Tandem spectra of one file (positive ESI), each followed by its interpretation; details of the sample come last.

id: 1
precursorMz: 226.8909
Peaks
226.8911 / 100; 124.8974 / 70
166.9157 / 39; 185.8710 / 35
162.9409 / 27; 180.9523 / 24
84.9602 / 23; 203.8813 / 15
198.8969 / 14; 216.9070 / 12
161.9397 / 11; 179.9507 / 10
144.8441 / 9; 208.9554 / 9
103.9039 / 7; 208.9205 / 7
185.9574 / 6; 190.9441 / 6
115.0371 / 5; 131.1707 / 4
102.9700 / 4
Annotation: Reads as inorganic or metal-containing ion. Retention time: 0.6 min.

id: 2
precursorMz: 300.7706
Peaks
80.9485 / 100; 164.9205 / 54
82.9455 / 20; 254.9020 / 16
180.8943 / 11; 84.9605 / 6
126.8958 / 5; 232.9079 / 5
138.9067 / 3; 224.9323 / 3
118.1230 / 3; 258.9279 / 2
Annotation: Reads as inorganic or metal-containing ion. Retention time: 0.6 min.

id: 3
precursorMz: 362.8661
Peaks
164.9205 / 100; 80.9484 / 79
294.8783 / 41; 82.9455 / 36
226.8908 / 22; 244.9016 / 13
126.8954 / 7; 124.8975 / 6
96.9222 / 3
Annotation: Reads as inorganic or metal-containing ion. Retention time: 0.6 min.

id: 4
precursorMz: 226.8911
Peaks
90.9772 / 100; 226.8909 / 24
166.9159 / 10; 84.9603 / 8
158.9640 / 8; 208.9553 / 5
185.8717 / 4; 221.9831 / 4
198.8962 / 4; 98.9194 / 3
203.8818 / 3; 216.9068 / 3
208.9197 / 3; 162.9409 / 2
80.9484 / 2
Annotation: Reads as inorganic or metal-containing ion. Retention time: 0.7 min.

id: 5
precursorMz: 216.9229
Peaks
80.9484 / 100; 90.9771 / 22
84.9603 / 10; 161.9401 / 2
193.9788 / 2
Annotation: Reads as inorganic or metal-containing ion. Retention time: 0.7 min.

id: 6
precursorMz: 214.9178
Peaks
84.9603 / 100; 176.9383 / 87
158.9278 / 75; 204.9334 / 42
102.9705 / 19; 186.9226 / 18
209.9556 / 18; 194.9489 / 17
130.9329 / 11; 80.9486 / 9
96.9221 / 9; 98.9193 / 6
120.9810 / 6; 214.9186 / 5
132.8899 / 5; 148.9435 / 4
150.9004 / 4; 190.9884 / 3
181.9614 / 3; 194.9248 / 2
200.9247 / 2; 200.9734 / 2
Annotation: Reads as inorganic or metal-containing ion. Retention time: 0.7 min.

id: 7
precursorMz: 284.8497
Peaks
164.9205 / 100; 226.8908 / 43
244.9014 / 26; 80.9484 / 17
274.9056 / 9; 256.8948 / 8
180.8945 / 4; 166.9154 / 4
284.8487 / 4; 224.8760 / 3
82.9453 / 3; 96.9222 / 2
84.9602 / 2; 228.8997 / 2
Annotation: Reads as inorganic or metal-containing ion. Retention time: 0.7 min.

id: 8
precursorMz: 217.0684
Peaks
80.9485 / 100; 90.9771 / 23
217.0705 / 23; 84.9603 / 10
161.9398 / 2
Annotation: Reads as inorganic or metal-containing ion. Retention time: 0.8 min.

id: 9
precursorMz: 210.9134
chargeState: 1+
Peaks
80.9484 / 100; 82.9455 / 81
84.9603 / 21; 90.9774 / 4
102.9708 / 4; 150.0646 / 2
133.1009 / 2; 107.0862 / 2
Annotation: Reads as inorganic or metal-containing ion. Retention time: 0.8 min.

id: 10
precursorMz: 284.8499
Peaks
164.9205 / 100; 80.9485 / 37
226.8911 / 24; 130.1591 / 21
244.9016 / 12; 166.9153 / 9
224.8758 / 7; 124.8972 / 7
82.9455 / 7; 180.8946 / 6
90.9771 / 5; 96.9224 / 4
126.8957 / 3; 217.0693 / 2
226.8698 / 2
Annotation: Reads as inorganic or metal-containing ion. Retention time: 0.8 min.

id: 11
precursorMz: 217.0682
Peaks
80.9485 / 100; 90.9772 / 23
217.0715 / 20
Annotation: Reads as inorganic or metal-containing ion. This scan alone may not settle the call. Retention time: 0.9 min.

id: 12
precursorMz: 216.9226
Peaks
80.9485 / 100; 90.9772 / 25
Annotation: Likely salt cluster ion: C2O2ClF3Na3+. This scan alone may not settle the call. Retention time: 0.9 min.

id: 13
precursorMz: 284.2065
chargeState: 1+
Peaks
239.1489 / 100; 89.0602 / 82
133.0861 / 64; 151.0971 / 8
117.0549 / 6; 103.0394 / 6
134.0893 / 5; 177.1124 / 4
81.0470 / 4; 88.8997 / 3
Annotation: [M+NH4]+ of C12H26O6; best candidate, uncertain: 3,6,9,12,15-Pentaoxaheptadecan-1-ol, CCOCCOCCOCCOCCOCCO. Retention time: 2.0 min.
Fragment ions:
  239.1489 C10H23O6+ loss of C2H7N
  151.0971 C6H15O4+ loss of C6H15NO2
  133.0861 C6H13O3+ loss of C6H17NO3
  117.0549 C5H9O3+ loss of C7H21NO3
  103.0394 C4H7O3+ loss of C8H23NO3
  89.0602 C4H9O2+ loss of C8H21NO4
Ranked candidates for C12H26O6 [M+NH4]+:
  3,6,9,12,15-Pentaoxaheptadecan-1-ol, CCOCCOCCOCCOCCOCCO 0.54
  not listed 0.46

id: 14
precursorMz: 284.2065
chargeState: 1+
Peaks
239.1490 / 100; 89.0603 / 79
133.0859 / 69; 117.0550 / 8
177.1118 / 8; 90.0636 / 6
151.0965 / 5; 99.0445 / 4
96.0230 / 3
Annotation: [M+NH4]+ of C12H26O6; best candidate, uncertain: 3,6,9,12,15-Pentaoxaheptadecan-1-ol, CCOCCOCCOCCOCCOCCO. Class: Organooxygen compounds. Retention time: 2.1 min.
Fragment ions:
  239.1490 C10H23O6+ loss of C2H7N
  151.0965 C6H15O4+ loss of C6H15NO2
  133.0859 C6H13O3+ loss of C6H17NO3
  117.0550 C5H9O3+ loss of C7H21NO3
  89.0603 C4H9O2+ loss of C8H21NO4
Ranked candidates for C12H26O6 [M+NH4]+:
  3,6,9,12,15-Pentaoxaheptadecan-1-ol, CCOCCOCCOCCOCCOCCO 0.54
  not listed 0.46

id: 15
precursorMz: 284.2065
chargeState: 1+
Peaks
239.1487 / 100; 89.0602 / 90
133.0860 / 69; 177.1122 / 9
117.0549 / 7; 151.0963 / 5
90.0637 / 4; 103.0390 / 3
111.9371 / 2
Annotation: [M+NH4]+ of C12H26O6; best candidate, uncertain: 3,6,9,12,15-Pentaoxaheptadecan-1-ol, CCOCCOCCOCCOCCOCCO. Class: Organooxygen compounds. Retention time: 2.2 min.
Fragment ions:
  239.1487 C10H23O6+ loss of C2H7N
  151.0963 C6H15O4+ loss of C6H15NO2
  133.0860 C6H13O3+ loss of C6H17NO3
  117.0549 C5H9O3+ loss of C7H21NO3
  89.0602 C4H9O2+ loss of C8H21NO4
Ranked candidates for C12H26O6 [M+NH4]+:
  3,6,9,12,15-Pentaoxaheptadecan-1-ol, CCOCCOCCOCCOCCOCCO 0.55
  not listed 0.45

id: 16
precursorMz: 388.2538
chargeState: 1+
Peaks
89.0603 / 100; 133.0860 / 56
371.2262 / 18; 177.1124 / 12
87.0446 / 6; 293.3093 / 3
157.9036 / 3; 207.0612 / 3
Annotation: [M+NH4]+ of C16H34O9, probably Octaethylene glycol, OCCOCCOCCOCCOCCOCCOCCOCCO. Class: Organooxygen compounds. Retention time: 2.3 min.
Fragment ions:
  177.1124 C8H17O4+ (piece *CCOCCOCCOCCO)
  133.0860 C6H13O3+ (piece *CCOCCOCCO)
  89.0603 C4H9O2+ (piece *CCOCCO)
  87.0446 C4H7O2+
Ranked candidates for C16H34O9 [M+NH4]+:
  Octaethylene glycol, OCCOCCOCCOCCOCCOCCOCCOCCO 0.90
  not listed 0.10

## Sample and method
Source given for the study: environmental samples
MS platform: Q Exactive
Preparation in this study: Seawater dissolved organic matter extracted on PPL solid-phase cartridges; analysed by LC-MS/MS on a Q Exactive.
Setting: coastal survey (MBHUI)
Material: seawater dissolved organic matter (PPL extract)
Extract: PPL solid phase extraction
Dataset: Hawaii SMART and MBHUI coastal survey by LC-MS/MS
